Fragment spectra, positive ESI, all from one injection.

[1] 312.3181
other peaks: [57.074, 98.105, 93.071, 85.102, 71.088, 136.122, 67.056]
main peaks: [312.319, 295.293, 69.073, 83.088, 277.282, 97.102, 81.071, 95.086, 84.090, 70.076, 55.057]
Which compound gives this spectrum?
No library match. Formula: undetermined. Neutral losses: NH3 to 295.293, H2O + NH3 to 277.282. By mass alone: 97.102 C7H13+, 95.086 C7H11+, 93.071 C7H9+, 85.102 C6H13+, 81.071 C6H9+, 67.056 C5H7+. Elutes at 9.3 min.

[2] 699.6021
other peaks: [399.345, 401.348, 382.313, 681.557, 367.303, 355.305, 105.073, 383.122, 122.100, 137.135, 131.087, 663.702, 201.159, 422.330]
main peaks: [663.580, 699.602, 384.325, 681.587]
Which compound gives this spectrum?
Ion formula probably C44H79N2O4+. Another ion of the same compound would help confirm this. Elutes at 9.1 min.
Annotated peaks: 382.313 C26H40NO+ | 384.325 C26H42NO+ | 399.345 C24H47O4+ | 663.580 C44H75N2O2+ | 699.602 C44H79N2O4+ (precursor)

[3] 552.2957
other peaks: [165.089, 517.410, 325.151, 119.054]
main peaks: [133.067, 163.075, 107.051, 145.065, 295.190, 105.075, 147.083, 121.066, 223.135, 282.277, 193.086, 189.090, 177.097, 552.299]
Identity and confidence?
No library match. Formula: undetermined. Elutes at 9.1 min.

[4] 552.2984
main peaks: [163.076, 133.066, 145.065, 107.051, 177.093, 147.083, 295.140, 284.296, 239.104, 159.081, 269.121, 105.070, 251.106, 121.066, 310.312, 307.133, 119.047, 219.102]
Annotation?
Ion formula probably C32H42NO7+. Elutes at 9.4 min.
Annotated peaks: 105.070 C8H9+ | 107.051 C7H7O+ | 121.066 C8H9O+ | 133.066 C9H9O+ | 145.065 C10H9O+ | 159.081 C11H11O+ | 163.076 C10H11O2+ | 177.093 C11H13O2+ | 219.102 C13H15O3+ | 251.106 C17H15O2+ | 307.133 C20H19O3+

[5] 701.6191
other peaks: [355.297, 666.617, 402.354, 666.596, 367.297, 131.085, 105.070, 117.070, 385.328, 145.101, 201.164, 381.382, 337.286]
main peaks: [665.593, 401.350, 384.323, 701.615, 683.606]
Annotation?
Ion formula probably C44H81N2O4+. Class: Fatty Acyls. Elutes at 9.2 min.
Annotated peaks: 105.070 C8H9+ | 117.070 C9H9+ | 131.085 C10H11+ | 683.606 C44H79N2O3+ | 701.615 C44H81N2O4+ (precursor)

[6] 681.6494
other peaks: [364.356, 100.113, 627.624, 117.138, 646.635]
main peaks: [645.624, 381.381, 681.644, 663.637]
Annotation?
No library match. Formula: undetermined. Neutral losses: H2O to 663.637, 2 H2O to 645.624. By mass alone: 100.113 C6H14N+. Elutes at 9.2 min.

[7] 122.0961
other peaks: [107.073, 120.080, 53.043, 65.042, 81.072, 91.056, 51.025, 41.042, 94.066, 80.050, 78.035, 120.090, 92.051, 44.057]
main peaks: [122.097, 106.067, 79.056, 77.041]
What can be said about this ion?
Composition C8H12N+; not identified further. A better scan would help confirm this. Elutes at 9.4 min.

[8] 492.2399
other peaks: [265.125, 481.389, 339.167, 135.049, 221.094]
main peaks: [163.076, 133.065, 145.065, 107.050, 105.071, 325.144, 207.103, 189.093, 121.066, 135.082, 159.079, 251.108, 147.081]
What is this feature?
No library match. Formula: undetermined. By mass alone: 105.071 C8H9+. Elutes at 9.2 min.

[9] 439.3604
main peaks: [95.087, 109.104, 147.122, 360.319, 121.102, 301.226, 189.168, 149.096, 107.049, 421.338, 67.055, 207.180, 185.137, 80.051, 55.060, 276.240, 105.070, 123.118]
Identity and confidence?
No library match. Formula: undetermined. By mass alone: 123.118 C9H15+, 121.102 C9H13+, 95.087 C7H11+, 80.051 C5H6N+, 67.055 C5H7+. Elutes at 9.2 min.

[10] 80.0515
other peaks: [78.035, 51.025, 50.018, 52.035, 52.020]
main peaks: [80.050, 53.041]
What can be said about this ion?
Composition C5H6N+; not identified further. Elutes at 9.2 min.

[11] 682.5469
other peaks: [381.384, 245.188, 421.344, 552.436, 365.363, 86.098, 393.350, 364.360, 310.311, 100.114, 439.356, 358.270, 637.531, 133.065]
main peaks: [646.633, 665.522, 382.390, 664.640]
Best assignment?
Ion formula probably C37H72N5O6+. Another ion of the same compound would help confirm this. Elutes at 9.4 min.

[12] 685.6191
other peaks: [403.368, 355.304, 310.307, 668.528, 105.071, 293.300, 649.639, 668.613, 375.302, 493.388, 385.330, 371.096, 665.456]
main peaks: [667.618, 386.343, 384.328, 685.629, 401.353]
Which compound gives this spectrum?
C44H81N2O3+; most likely C44H80N2O3 as [M+H]+. No structure assigned. Class: Fatty Acyls. Elutes at 9.5 min.
Ranked candidates for C44H80N2O3 [M+H]+: 0.23 CCCCCCCCCCCCCCCCCC(=O)NCc1cccc(CNC(=O)CCCCCCCCCCC(O)CCCCCC)c1 | 0.03 CCCCCCCCCCCCCCCCCC(=O)NCc1cccc(CNC(=O)CCCCCCCCCCCCCCCCCO)c1 (in silico) | 0.74 not listed
Annotated peaks: 105.071 C8H9+ | 384.328 C26H42NO+ | 386.343 C26H44NO+ | 401.353 C26H45N2O+ | 403.368 C26H47N2O+ | 667.618 C44H79N2O2+ | 685.629 C44H81N2O3+ (precursor)

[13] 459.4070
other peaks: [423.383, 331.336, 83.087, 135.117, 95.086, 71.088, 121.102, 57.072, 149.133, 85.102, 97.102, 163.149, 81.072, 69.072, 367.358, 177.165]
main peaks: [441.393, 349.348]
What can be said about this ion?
Likely the lipid MG 24:0;O (C27H54O5, [M+H]+). Elutes at 9.2 min.
Annotated peaks: 81.072 C6H9+ | 83.087 C6H11+ | 85.102 C6H13+ | 95.086 C7H11+ | 97.102 C7H13+ | 121.102 C9H13+ | 135.117 C10H15+ | 149.133 C11H17+ | 163.149 C12H19+ | 331.336 C24H43+ | 349.348 C24H45O+ | 367.358 C24H47O2+ | 423.383 C27H51O3+ | 441.393 C27H53O4+

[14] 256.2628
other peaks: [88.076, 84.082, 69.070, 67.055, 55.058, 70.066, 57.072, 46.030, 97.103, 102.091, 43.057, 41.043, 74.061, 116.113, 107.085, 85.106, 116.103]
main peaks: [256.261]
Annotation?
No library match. Formula candidates: C16H34NO+ 0.64. The first would be C16H33NO as [M+H]+. Assuming C16H34NO+: fragments: 107.085 C8H11+, 102.091 C5H12NO+, 88.076 C4H10NO+, 84.082 C5H10N+, 74.061 C3H8NO+, 70.066 C4H8N+, 69.070 C5H9+, 67.055 C5H7+, 46.030 CH4NO+. Elutes at 9.4 min.

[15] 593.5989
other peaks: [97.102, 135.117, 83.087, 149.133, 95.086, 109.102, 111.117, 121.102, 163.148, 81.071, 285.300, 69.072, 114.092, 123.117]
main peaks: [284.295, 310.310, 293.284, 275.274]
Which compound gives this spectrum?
Ion formula probably C38H77N2O2+. Elutes at 9.3 min.
Annotated peaks: 81.071 C6H9+ | 83.087 C6H11+ | 95.086 C7H11+ | 97.102 C7H13+ | 109.102 C8H13+ | 111.117 C8H15+ | 114.092 C6H12NO+ | 121.102 C9H13+ | 135.117 C10H15+ | 149.133 C11H17+ | 163.148 C12H19+ | 275.274 C20H35+ | 284.295 C18H38NO+ | 293.284 C20H37O+ | 310.310 C20H40NO+

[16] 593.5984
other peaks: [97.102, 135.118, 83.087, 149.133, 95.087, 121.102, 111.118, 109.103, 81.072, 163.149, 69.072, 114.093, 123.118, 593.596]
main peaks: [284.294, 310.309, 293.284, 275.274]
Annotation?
Ion formula probably C38H77N2O2+. Elutes at 9.4 min.
Annotated peaks: 83.087 C6H11+ | 95.087 C7H11+ | 97.102 C7H13+ | 109.103 C8H13+ | 111.118 C8H15+ | 114.093 C6H12NO+ | 121.102 C9H13+ | 135.118 C10H15+ | 149.133 C11H17+ | 163.149 C12H19+ | 275.274 C20H35+ | 284.294 C18H38NO+ | 293.284 C20H37O+ | 310.309 C20H40NO+ | 593.596 C38H77N2O2+ (precursor)

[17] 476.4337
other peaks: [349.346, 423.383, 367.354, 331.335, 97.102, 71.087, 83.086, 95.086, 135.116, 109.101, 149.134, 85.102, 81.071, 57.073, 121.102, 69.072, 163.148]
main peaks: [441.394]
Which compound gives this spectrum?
Likely the lipid MG 24:0;O (C27H54O5, [M+NH4]+). Elutes at 9.2 min.
Annotated peaks: 97.102 C7H13+ | 331.335 C24H43+ | 349.346 C24H45O+ | 423.383 C27H51O3+ | 441.394 C27H53O4+

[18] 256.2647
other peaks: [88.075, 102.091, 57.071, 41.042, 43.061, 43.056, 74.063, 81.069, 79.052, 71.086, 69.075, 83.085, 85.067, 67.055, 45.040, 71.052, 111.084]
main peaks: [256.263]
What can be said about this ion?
[M+H]+ of C16H33NO; a weak lead is Palmitamide, CCCCCCCCCCCCCCCC(N)=O or something close to it. Class: Fatty Acyls. Elutes at 9.2 min.
Ranked candidates for C16H33NO [M+H]+: 0.57 Palmitamide, CCCCCCCCCCCCCCCC(N)=O | 0.43 not listed
Annotated peaks: 43.056 C3H7+ | 57.071 C4H9+ | 67.055 C5H7+ | 71.086 C5H11+ | 81.069 C6H9+ | 83.085 C6H11+ | 88.075 C4H10NO+ | 102.091 C5H12NO+ | 256.263 C16H34NO+ (precursor)

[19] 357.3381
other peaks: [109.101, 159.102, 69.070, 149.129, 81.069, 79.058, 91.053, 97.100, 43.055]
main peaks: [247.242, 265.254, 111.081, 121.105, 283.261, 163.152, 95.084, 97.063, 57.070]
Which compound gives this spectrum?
Ion formula probably C22H45O3+. Some main peaks are unassigned, so the spectrum may be mixed. Elutes at 9.2 min.

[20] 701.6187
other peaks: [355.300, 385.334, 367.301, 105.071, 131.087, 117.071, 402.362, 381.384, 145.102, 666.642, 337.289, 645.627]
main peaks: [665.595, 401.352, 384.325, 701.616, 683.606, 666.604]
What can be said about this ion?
[M+H]+ of C44H80N2O4; a weak lead is CCCCCCC(O)CCCCCCCCCCC(=O)NCc1cccc(CNC(=O)CCCCCCCCCCC(O)CCCCCC)c1 or something close to it. Class: Fatty Acyls. Elutes at 9.2 min.
Ranked candidates for C44H80N2O4 [M+H]+: 0.54 CCCCCCC(O)CCCCCCCCCCC(=O)NCc1cccc(CNC(=O)CCCCCCCCCCC(O)CCCCCC)c1 | 0.05 CCCCCCC(O)CCCCCCCCCCC(=O)NCc1ccc(CNC(=O)CCCCCCCCCCC(O)CCCCCC)cc1 | 0.41 not listed
Annotated peaks: 105.071 C8H9+ | 117.071 C9H9+ | 131.087 C10H11+ | 367.301 C26H39O+ | 384.325 C26H42NO+ | 385.334 C23H45O4+ | 401.352 C26H45N2O+ | 665.595 C44H77N2O2+ | 683.606 C44H79N2O3+ | 701.616 C44H81N2O4+ (precursor)

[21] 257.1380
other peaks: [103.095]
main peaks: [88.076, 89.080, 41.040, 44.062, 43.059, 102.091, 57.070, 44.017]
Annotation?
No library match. Formula: undetermined. By mass alone: 88.076 C4H10NO+, 57.070 C4H9+. Elutes at 9.2 min.

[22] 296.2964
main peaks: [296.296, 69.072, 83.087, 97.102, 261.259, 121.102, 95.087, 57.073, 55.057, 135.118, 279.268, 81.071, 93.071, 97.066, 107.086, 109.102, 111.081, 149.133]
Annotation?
Composition C19H38NO+; not identified further. Class: Fatty Acyls. Elutes at 9.2 min.
Annotated peaks: 81.071 C6H9+ | 83.087 C6H11+ | 93.071 C7H9+ | 95.087 C7H11+ | 97.066 C6H9O+ | 97.102 C7H13+ | 107.086 C8H11+ | 109.102 C8H13+ | 111.081 C7H11O+ | 121.102 C9H13+ | 135.118 C10H15+ | 149.133 C11H17+ | 261.259 C19H33+ | 279.268 C19H35O+ | 296.296 C19H38NO+ (precursor)

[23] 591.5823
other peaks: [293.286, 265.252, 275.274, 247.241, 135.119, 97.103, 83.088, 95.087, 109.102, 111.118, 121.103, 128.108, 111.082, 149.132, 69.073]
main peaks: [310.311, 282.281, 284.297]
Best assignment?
Ion formula probably C38H75N2O2+. Elutes at 9.3 min.
Annotated peaks: 95.087 C7H11+ | 97.103 C7H13+ | 109.102 C8H13+ | 111.118 C8H15+ | 265.252 C18H33O+ | 275.274 C20H35+ | 282.281 C18H36NO+ | 284.297 C18H38NO+ | 293.286 C20H37O+ | 310.311 C20H40NO+

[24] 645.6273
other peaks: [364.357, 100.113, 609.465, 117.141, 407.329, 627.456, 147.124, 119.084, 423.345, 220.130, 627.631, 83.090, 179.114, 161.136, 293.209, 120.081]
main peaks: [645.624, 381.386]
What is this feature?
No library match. Formula candidates: C42H81N2O2+ 0.25. By mass alone: 100.113 C6H14N+. Elutes at 9.3 min.

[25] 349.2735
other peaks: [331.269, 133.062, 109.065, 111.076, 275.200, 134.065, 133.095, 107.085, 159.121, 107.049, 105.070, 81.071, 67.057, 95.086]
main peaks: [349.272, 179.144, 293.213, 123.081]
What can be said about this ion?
Ion formula probably C22H37O3+. Elutes at 9.1 min.
Ranked candidates for C22H36O3 [M+H]+: 0.09 CCCC=Cc1oc(CCCCCCCCCCC(=O)O)c(C)c1C | 0.07 12,15-Epoxy-13,14-dimethyleicosa-10,12,14-trienoic acid, CCCCCc1oc(C=CCCCCCCCCC(=O)O)c(C)c1C | 0.84 not listed
Annotated peaks: 81.071 C6H9+ | 95.086 C7H11+ | 105.070 C8H9+ | 107.049 C7H7O+ | 107.085 C8H11+ | 109.065 C7H9O+ | 123.081 C8H11O+ | 179.144 C12H19O+ | 275.200 C18H27O2+ | 293.213 C18H29O3+ | 349.272 C22H37O3+ (precursor)

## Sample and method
Source given for the study: unidentified soil organisms
Acquired on: TripleTOF 5600
Material: soil
Method: positive mode, TripleTOF 5600
Study: Nitrogen deposition soil samples
Repository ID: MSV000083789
